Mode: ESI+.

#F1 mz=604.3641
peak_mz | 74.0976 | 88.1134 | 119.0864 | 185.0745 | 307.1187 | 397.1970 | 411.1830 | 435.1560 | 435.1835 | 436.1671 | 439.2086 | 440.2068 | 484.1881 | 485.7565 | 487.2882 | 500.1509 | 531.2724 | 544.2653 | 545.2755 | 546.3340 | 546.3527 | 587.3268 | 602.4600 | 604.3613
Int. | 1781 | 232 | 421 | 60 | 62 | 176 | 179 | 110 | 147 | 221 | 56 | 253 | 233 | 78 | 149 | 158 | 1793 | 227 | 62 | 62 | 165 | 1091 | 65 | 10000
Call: Small ions: 119.0864 C9H11+, 88.1134 C5H14N+, 74.0976 C4H12N+. Candidate ion formulas, none certain: C37H50NO6+, score 0.21. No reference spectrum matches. Retention 3.0 min.

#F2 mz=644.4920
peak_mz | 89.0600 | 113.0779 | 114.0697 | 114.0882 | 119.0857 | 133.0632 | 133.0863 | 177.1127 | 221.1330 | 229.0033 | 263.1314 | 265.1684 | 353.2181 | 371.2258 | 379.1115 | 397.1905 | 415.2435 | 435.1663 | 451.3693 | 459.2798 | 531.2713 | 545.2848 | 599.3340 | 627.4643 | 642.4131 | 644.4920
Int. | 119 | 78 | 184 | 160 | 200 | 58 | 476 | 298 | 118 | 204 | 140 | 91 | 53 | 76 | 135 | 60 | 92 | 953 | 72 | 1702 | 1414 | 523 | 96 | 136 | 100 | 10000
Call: Small ions: 119.0857 C9H11+, 89.0600 C4H9O2+. No formula scored well. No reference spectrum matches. Retention 3.0 min.

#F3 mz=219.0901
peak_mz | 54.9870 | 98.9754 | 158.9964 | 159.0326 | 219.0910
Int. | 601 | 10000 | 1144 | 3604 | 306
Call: Likely metal adduct ion. Confidence 0.71. Retention 3.0 min.

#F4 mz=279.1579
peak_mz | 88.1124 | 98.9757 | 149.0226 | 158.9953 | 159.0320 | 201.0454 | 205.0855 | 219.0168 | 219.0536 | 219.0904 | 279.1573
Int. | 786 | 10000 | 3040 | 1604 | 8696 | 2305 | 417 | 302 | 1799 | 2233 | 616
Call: Likely calcium adduct ion: CaC10H27N2O4+. Confidence 0.73. Retention 3.0 min.

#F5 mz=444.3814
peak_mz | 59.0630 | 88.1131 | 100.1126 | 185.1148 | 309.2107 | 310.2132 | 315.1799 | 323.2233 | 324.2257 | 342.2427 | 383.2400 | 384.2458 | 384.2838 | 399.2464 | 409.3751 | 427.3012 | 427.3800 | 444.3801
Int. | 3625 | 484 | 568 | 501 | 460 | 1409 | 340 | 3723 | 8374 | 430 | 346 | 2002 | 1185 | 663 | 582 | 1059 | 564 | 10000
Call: Small ions: 100.1126 C6H14N+, 88.1131 C5H14N+. No formula scored well. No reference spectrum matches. Retention 3.0 min.

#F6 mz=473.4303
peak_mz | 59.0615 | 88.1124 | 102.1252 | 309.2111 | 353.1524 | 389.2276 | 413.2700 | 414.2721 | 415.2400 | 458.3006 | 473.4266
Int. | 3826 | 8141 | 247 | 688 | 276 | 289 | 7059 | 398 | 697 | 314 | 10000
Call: Small ions: 88.1124 C5H14N+, 59.0615 C2H7N2+. No formula scored well. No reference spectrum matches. Retention 3.0 min.

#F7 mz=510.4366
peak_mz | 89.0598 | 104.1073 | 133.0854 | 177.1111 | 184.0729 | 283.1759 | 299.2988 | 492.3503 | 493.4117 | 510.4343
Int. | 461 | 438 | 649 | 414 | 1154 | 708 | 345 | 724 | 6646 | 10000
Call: Tentatively CCCCCCCCCCCCCCCOCCOCCOCCOCCOCCOCCO or a related isomer (C27H56O7, [M+NH4]+). Confidence 0.51. Retention 3.0 min.
Peak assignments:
  283.1759 C12H27O7+
  493.4117 C27H57O7+
  510.4343 C27H60NO7+ precursor
Chance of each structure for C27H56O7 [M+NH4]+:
  CCCCCCCCCCCCCCCOCCOCCOCCOCCOCCOCCO 0.51
  other 0.49

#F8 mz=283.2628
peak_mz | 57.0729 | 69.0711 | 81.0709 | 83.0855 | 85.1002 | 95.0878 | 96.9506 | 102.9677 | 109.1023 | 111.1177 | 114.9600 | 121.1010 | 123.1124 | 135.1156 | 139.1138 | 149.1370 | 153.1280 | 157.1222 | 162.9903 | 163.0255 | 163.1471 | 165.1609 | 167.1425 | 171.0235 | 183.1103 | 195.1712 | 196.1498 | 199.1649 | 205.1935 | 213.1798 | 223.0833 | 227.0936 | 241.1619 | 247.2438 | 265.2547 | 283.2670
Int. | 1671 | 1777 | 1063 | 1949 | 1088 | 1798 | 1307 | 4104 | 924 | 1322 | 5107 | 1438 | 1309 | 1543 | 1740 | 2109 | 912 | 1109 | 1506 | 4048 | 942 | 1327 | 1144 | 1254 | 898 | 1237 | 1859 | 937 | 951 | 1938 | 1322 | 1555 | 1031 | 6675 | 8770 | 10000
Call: Small ions: 111.1177 C8H15+, 109.1023 C8H13+, 85.1002 C6H13+, 83.0855 C6H11+, 81.0709 C6H9+, 69.0711 C5H9+. No formula scored well. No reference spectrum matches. Retention 3.0 min.

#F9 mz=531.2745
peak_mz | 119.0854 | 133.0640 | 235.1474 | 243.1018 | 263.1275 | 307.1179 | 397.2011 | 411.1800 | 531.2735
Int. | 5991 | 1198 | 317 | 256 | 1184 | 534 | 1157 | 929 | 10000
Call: Tentative composition C33H39O6+. This ion alone may not settle the call. Confidence 0.88. Retention 3.0 min.
Peak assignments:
  119.0854 C9H11+
  133.0640 C9H9O+
  235.1474 C18H19+
  243.1018 C15H15O3+
  263.1275 C15H19O4+
  307.1179 C16H19O6+
  397.2011 C24H29O5+
  411.1800 C24H27O6+
  531.2735 C33H39O6+ precursor

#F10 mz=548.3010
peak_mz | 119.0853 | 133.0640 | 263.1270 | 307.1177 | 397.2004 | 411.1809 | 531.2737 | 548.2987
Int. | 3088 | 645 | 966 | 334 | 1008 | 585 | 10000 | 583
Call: C33H42NO6+; most likely C33H38O6 as [M+NH4]+. No structure assigned. Confidence 0.90. Retention 3.0 min.
Peak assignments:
  119.0853 C9H11+
  133.0640 C9H9O+
  263.1270 C15H19O4+
  397.2004 C24H29O5+
  411.1809 C24H27O6+
  531.2737 C33H39O6+
  548.2987 C33H42NO6+ precursor

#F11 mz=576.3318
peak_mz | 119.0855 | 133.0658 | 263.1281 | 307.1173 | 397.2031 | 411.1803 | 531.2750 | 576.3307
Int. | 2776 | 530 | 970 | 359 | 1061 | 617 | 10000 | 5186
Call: Mass differences fit C2H7N to 531.2750. Small ions: 119.0855 C9H11+. Candidate ion formulas, none certain: C28H51NO9P+, score 0.32. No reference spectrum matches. Retention 3.0 min.

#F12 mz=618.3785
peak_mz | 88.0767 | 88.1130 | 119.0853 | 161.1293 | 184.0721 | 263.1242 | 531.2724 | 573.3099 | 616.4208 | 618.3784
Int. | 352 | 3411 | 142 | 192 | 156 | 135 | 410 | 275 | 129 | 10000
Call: Small ions: 88.1130 C5H14N+, 88.0767 C4H10NO+. No formula scored well. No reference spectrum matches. Retention 3.1 min.

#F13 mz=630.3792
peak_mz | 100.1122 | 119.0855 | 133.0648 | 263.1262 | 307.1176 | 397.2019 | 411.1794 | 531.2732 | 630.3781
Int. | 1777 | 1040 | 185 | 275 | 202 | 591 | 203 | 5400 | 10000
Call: Small ions: 119.0855 C9H11+, 100.1122 C6H14N+. Candidate ion formulas, none certain: C32H57NO9P+, score 0.20; C39H52NO6+, score 0.14. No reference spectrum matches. Retention 3.1 min.

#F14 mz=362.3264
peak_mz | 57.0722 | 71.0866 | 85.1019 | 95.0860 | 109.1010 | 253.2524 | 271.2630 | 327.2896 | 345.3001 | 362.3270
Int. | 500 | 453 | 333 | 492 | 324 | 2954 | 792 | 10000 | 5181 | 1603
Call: Likely the lipid MG 17:0 (C20H40O4, [M+NH4]+). Confidence 0.83. Retention 3.1 min.
Peak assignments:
  71.0866 C5H11+
  95.0860 C7H11+
  253.2524 C17H33O+
  271.2630 C17H35O2+
  327.2896 C20H39O3+
  345.3001 C20H41O4+
  362.3270 C20H44NO4+ precursor

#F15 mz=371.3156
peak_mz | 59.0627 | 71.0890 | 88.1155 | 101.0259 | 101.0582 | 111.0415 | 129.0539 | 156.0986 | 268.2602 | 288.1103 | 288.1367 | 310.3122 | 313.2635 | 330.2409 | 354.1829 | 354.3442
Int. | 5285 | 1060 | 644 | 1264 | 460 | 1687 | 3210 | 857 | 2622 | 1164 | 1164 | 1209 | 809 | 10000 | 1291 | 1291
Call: Tentative composition C22H43O4+. A better scan would help confirm this. Retention 3.1 min.

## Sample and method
Species: Rattus norvegicus
Study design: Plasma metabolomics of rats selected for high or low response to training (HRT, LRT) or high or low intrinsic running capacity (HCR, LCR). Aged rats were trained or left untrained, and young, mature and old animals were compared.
Material: plasma
Method: RP LC-QTOF
Sex: Male
Time: 14 week of age
Strain: low capacity runner (LCR)
Treatment: untrained control
Project: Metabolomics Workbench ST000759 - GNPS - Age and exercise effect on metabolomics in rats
